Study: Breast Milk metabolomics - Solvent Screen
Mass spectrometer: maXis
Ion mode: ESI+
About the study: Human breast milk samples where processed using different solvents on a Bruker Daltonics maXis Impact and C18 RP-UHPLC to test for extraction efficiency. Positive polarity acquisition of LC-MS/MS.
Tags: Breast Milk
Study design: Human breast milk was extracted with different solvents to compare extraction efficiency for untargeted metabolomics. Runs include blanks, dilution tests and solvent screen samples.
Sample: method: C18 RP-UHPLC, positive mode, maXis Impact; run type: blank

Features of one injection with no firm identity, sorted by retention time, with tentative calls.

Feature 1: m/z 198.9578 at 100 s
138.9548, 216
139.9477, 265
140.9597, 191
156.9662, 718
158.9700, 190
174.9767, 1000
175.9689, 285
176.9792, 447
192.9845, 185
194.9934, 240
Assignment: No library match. Formula: undetermined.

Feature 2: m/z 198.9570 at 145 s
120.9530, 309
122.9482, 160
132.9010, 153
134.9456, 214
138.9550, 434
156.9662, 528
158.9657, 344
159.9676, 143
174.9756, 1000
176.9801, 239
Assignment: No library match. Formula: undetermined.

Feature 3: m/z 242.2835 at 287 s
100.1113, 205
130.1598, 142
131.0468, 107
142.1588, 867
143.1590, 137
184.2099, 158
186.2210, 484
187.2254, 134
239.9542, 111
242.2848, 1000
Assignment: Tentatively Tetrabutylammonium, CCCC[N+](CCCC)(CCCC)CCCC (C16H36N, [M]+).
Candidates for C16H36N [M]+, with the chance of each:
  Tetrabutylammonium, CCCC[N+](CCCC)(CCCC)CCCC (0.58)
  dibutyl-ethyl-hexylazanium, CCCCCC[N+](CC)(CCCC)CCCC (0.05)
  dibutyl-bis(2-methylpropyl)azanium, CCCC[N+](CCCC)(CC(C)C)CC(C)C (0.04)
  tributyl(2-methylpropyl)azanium, CCCC[N+](CCCC)(CCCC)CC(C)C (0.04)
  something else (0.29)
Peak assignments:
  242.2848 C16H36N+ precursor
  186.2210 C12H28N+ (C4H8 lost)
  142.1588 C9H20N+
  130.1598 C8H20N+
  100.1113 C6H14N+

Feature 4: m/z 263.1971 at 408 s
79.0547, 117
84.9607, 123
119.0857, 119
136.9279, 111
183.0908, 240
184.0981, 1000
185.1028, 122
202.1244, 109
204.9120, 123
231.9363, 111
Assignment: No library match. Formula: undetermined.

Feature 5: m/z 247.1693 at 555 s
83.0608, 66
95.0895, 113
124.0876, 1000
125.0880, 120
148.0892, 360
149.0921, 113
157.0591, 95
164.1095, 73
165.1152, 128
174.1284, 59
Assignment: Tentative composition C16H23O2+. A better scan would help confirm this.

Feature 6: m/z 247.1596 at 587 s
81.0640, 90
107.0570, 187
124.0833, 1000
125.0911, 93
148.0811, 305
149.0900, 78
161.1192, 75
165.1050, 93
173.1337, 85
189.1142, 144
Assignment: Possibly a dimer of the ion at 124.0833. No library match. Formula: undetermined.

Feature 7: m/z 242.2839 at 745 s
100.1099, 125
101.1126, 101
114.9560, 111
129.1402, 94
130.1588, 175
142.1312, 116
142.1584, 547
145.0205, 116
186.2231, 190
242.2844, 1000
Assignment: Tentatively Tetrabutylammonium, CCCC[N+](CCCC)(CCCC)CCCC (C16H36N, [M]+).
